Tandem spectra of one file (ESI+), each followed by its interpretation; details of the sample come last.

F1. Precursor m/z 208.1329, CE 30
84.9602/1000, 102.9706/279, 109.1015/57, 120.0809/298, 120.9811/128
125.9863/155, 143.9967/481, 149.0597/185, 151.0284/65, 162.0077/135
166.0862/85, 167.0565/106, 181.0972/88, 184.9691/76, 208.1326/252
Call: Best ion formula, uncertain: C12H18NO2+. The call may need more than this one scan. Much of the strong signal is not assigned to this ion. The spectrum may be mixed. It comes off at 480 s.

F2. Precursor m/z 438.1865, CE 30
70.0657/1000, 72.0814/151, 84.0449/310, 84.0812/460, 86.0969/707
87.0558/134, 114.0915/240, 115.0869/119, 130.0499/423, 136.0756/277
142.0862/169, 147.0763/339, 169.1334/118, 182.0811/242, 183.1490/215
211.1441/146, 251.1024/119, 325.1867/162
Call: Ion C20H28N3O8+, likely [M+H]+ of C20H27N3O8; structure open. A better scan would help confirm this. (p = 0.91) The spectrum may be mixed. It comes off at 481 s.
Annotated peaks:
251.1024 C12H15N2O4+
211.1441 C11H19N2O2+
183.1490 C10H19N2O+
182.0811 C9H12NO3+
169.1334 C9H17N2O+
147.0763 C5H11N2O3+
142.0862 C7H12NO2+
136.0756 C8H10NO+
130.0499 C5H8NO3+
115.0869 C5H11N2O+
114.0915 C6H12NO+
87.0558 C3H7N2O+
86.0969 C5H12N+
84.0812 C5H10N+
84.0449 C4H6NO+
72.0814 C4H10N+
70.0657 C4H8N+
Chance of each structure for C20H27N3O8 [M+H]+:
20% CC(=O)NC(C(=O)NC(CC(=O)O)C(=O)NC(Cc1ccc(O)cc1)C(=O)O)C(C)C (in silico)
80% other

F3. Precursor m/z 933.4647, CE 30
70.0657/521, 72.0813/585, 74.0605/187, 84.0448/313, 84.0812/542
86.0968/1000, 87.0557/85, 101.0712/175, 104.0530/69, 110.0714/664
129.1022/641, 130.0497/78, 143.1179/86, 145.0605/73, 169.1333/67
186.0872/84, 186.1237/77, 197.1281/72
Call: Fragments with one fitting formula: 143.1179 C7H15N2O+, 130.0497 C5H8NO3+, 129.1022 C6H13N2O+, 110.0714 C5H8N3+, 101.0712 C4H9N2O+, 87.0557 C3H7N2O+, 86.0968 C5H12N+, 84.0812 C5H10N+, 84.0448 C4H6NO+, 74.0605 C3H8NO+, 72.0813 C4H10N+, 70.0657 C4H8N+. The spectrum may be mixed. It comes off at 485 s.

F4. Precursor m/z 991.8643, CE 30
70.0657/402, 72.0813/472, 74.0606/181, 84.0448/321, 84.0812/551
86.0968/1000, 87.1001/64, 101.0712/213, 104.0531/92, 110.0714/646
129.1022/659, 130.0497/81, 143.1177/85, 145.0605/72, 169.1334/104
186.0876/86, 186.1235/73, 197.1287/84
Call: Fragments with one fitting formula: 130.0497 C5H8NO3+, 129.1022 C6H13N2O+, 110.0714 C5H8N3+, 101.0712 C4H9N2O+, 86.0968 C5H12N+, 84.0812 C5H10N+, 84.0448 C4H6NO+, 74.0606 C3H8NO+, 72.0813 C4H10N+, 70.0657 C4H8N+. The spectrum may be mixed. It comes off at 487 s.

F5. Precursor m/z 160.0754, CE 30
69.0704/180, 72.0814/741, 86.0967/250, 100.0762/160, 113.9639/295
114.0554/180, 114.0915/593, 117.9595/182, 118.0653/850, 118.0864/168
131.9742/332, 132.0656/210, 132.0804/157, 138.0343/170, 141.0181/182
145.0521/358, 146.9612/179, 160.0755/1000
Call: Ion C10H10NO+, likely [M+H]+ of C10H9NO; structure open. The spectrum may be mixed. It comes off at 488 s.

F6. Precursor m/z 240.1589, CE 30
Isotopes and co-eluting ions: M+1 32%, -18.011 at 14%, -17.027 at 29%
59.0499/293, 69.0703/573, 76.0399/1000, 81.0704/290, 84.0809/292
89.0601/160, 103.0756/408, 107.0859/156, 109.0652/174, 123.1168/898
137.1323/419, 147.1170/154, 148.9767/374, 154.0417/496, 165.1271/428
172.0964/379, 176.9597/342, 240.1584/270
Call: Ion C13H22NO3+, likely [M+H]+ of C13H21NO3; structure open. (p = 0.84). It comes off at 495 s.
Annotated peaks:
240.1584 C13H22NO3+ precursor
172.0964 C8H14NO3+ loss of C5H8
165.1271 C11H17O+ loss of C2H5NO2
147.1170 C11H15+ loss of C2H7NO3
137.1323 C10H17+
123.1168 C9H15+
109.0652 C7H9O+
107.0859 C8H11+
103.0756 C5H11O2+
84.0809 C5H10N+
81.0704 C6H9+
76.0399 C2H6NO2+
69.0703 C5H9+
59.0499 C3H7O+
Chance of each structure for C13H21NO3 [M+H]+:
18% CC(C)=CCCC(C)=CCC(=O)NCC(=O)O (in silico)
82% other

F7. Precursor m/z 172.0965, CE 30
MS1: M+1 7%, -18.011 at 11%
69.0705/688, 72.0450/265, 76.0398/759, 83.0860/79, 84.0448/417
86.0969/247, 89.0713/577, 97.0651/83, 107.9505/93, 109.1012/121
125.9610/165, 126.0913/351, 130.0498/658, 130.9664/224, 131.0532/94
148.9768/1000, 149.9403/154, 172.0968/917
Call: Composition C8H14NO3+; not identified further. Possibly formed in the source. (p = 0.93). It comes off at 495 s.
Annotated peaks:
172.0968 C8H14NO3+ precursor
130.0498 C5H8NO3+ loss of C3H6
126.0913 C7H12NO+ loss of CH2O2
97.0651 C6H9O+ loss of C2H5NO2
86.0969 C5H12N+ loss of C3H2O3
84.0448 C4H6NO+ loss of C4H8O2
83.0860 C6H11+ loss of C2H3NO3
76.0398 C2H6NO2+ loss of C6H8O
72.0450 C3H6NO+
69.0705 C5H9+

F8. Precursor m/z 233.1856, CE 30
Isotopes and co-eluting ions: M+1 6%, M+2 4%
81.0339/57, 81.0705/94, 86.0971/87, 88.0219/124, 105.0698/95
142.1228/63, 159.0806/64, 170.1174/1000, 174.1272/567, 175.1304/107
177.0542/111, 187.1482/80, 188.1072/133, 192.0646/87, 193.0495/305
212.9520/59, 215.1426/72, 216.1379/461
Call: Fragments with one fitting formula: 142.1228 C8H16NO+, 86.0971 C5H12N+. It comes off at 496 s.

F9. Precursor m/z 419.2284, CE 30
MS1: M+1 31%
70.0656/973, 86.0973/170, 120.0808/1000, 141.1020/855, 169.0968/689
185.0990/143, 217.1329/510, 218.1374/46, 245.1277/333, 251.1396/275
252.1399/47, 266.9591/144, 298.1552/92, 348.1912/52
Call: Best ion formula, uncertain: C21H31N4O5+. (p = 0.88). It comes off at 496 s.
Annotated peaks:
298.1552 C17H20N3O2+
252.1399 C17H18NO+
251.1396 C13H19N2O3+
169.0968 C8H13N2O2+
141.1020 C7H13N2O+
120.0808 C8H10N+
86.0973 C5H12N+
70.0656 C4H8N+
Chance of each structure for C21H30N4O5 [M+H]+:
4% CC(N)C(=O)N1CCCC1C(=O)NC(Cc1ccccc1)C(=O)NCCCC(=O)O (in silico)
3% CCC(NC(=O)C1CCCN1C(=O)C(N)Cc1ccccc1)C(=O)NC(C)C(=O)O (in silico)
3% CC(C)C(NC(=O)C(Cc1ccccc1)NC(=O)C1CCCN1)C(=O)NCC(=O)O (in silico)
90% other

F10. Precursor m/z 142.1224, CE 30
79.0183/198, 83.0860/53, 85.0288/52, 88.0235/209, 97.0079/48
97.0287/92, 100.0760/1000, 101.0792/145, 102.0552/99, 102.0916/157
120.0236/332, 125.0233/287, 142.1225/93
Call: Composition C8H16NO+; not identified further. The spectrum may be mixed. It comes off at 497 s.

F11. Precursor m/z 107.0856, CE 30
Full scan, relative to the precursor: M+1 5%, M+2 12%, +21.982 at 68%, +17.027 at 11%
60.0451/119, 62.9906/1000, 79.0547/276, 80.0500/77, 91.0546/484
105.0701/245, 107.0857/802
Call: Composition C8H11+; not identified further. It comes off at 498 s.

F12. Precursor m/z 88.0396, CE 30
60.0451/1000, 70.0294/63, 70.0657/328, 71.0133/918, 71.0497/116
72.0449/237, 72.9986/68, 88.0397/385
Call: Ion C3H6NO2+, likely [M+H]+ of C3H5NO2; structure open. A better scan would help confirm this. (p = 0.80) The spectrum may be mixed. It comes off at 505 s.
Annotated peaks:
88.0397 C3H6NO2+ precursor
71.0133 C3H3O2+ loss of NH3
70.0294 C3H4NO+ loss of H2O
60.0451 C2H6NO+ loss of CO
Chance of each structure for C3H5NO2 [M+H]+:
21% Dehydroalanine, C=C(N)C(=O)O
15% 2-Oxazolidinone, O=C1NCCO1
10% Pyruvamide, CC(=O)C(N)=O
5% 2-iminiopropanoate, CC(=N)C(=O)O
3% 3-hydroxy-3-methylaziridin-2-one, CC1(O)NC1=O
46% other

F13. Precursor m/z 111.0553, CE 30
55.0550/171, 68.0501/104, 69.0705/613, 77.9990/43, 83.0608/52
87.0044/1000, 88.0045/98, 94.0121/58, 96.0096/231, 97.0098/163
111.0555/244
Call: Best ion formula, uncertain: C5H7N2O+. The call may need more than this one scan. Much of the strong signal is not assigned to this ion. The spectrum may be mixed. It comes off at 506 s.

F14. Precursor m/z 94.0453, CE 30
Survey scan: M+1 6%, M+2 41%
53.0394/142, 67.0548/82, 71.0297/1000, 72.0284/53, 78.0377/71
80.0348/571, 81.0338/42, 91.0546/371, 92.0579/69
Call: Not annotated. It comes off at 506 s.

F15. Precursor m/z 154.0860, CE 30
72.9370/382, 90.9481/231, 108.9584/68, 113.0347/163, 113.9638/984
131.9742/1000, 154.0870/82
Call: Best ion formula, uncertain: C8H12NO2+. Another ion of the same compound would help confirm this. Much of the strong signal is not assigned to this ion. The spectrum may be mixed. It comes off at 509 s.

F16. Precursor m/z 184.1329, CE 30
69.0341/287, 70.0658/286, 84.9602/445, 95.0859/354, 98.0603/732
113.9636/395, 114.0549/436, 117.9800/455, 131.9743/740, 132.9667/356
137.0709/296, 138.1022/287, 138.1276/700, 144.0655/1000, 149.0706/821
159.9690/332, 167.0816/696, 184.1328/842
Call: Best ion formula, uncertain: C10H18NO2+. Much of the strong signal is not assigned to this ion. The spectrum may be mixed. It comes off at 509 s.

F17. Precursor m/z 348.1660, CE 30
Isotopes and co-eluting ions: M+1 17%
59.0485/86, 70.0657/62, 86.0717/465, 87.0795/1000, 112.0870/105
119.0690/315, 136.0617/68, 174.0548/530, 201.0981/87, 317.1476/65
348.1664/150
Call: Formula candidates: C16H22N5O4+ (score 0.87, explains 93%). If right, neutral C16H21N5O4, [M+H]+. If C16H22N5O4+: fragments: 201.0981 C7H13N4O3+, 174.0548 C10H8NO2+, 112.0870 C5H10N3+, 86.0717 C3H8N3+, 70.0657 C4H8N+, 59.0485 C3H7O+. It comes off at 514 s.

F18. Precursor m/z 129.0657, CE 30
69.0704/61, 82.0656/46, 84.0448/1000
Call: [M+H-H2O]+ of C5H10N2O3, probably Glutamine, NC(=O)CCC(N)C(=O)O. (p = 0.86) The spectrum may be mixed. It comes off at 519 s.
Annotated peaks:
84.0448 C4H6NO+ loss of CH3NO
Chance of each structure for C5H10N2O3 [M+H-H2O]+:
86% Glutamine, NC(=O)CCC(N)C(=O)O
14% other

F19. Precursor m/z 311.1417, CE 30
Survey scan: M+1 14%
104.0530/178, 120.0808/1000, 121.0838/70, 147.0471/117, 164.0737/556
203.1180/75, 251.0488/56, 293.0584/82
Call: [M+H]+ of C15H22N2O3S; probably COC(=O)C(CCSC)NC(=O)C(N)Cc1ccccc1 or a near isomer. (p = 0.73). It comes off at 530 s.
Annotated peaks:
203.1180 C12H15N2O+
164.0737 C6H14NO2S+
147.0471 C6H11O2S+
120.0808 C8H10N+
104.0530 C4H10NS+
Chance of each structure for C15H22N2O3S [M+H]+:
73% COC(=O)C(CCSC)NC(=O)C(N)Cc1ccccc1
27% other

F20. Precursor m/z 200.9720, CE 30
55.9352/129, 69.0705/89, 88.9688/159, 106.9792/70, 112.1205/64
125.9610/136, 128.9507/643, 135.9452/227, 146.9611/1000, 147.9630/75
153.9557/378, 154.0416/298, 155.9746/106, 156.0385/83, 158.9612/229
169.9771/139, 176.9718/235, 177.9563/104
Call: Reads as inorganic or metal-containing ion. (p = 0.80) The spectrum may be mixed. It comes off at 531 s.

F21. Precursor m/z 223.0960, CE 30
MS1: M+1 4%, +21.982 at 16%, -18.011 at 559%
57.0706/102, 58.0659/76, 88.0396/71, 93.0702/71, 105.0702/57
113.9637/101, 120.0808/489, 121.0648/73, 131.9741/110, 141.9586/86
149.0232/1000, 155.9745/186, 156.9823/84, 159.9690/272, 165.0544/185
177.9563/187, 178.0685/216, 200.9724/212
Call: Fragments with one fitting formula: 121.0648 C8H9O+, 120.0808 C8H10N+, 105.0702 C8H9+, 93.0702 C7H9+, 88.0396 C3H6NO2+, 58.0659 C3H8N+. It comes off at 538 s.

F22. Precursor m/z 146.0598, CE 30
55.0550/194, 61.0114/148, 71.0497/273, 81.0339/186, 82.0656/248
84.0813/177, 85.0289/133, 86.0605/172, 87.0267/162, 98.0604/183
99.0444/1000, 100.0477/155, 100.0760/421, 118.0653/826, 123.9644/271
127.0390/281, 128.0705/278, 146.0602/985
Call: Composition C9H8NO+; not identified further. The spectrum may be mixed. It comes off at 541 s.

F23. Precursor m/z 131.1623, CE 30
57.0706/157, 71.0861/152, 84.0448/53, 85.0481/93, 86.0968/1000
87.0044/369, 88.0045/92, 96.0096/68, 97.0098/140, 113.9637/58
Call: Best ion formula, uncertain: C8H20N+. The selected precursor is its M+1 isotope peak. (p = 0.90) The spectrum may be mixed. It comes off at 544 s.

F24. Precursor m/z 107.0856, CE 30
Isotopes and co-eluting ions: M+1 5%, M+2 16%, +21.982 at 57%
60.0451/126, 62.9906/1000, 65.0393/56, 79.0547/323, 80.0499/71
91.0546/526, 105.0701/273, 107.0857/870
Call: Composition C8H11+; not identified further. Possibly formed in the source. It comes off at 546 s.

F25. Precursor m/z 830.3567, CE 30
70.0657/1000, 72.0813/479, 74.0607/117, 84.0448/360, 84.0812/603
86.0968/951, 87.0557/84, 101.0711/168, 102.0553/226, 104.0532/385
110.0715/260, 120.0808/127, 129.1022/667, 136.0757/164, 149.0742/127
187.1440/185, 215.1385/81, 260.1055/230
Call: Fragments with one fitting formula: 136.0757 C8H10NO+, 129.1022 C6H13N2O+, 120.0808 C8H10N+, 110.0715 C5H8N3+, 102.0553 C4H8NO2+, 101.0711 C4H9N2O+, 87.0557 C3H7N2O+, 86.0968 C5H12N+, 84.0812 C5H10N+, 84.0448 C4H6NO+, 74.0607 C3H8NO+, 72.0813 C4H10N+, 70.0657 C4H8N+. The spectrum may be mixed. It comes off at 547 s.

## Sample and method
Organism: Mus musculus
Instrument: Thermo Q Exactive Orbitrap
Study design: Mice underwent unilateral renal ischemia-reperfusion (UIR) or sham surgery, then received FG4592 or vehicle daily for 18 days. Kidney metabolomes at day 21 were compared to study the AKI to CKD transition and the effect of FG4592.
Strain: C57BL/6
Treatment: sham surgery
Method: positive mode
Time: day 21 after surgery
Material: kidney
Project: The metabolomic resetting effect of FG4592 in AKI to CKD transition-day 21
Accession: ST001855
